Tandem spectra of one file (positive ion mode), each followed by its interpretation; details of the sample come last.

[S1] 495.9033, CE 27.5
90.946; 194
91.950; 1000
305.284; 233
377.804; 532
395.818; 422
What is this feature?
Likely inorganic or metal-containing ion. The spectrum may be mixed. It comes off at 2203 s.

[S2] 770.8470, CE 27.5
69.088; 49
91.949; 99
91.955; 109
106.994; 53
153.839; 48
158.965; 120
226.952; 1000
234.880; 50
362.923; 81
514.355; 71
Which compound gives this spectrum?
Reads as salt cluster ion (C11H7O18F6Na10+). It comes off at 2204 s.

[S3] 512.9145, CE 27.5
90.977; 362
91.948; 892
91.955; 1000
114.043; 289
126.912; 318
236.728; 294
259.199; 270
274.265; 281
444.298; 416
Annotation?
Likely inorganic or metal-containing ion. It comes off at 2206 s.

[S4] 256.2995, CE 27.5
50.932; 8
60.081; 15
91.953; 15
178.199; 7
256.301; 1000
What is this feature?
Ion formula probably C17H38N+. It comes off at 2210 s.

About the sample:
Organism: Mus musculus
Instrument: Thermo Q Exactive Orbitrap
Treatment: dimethyl fumarate
Medium: control diet
Material: blood plasma
Sample: diet: ctrl; chromatography: Reversed phase; Thermo Acclaim C30 (150 x 2.1mm,3um); sample source: Plasma
Project: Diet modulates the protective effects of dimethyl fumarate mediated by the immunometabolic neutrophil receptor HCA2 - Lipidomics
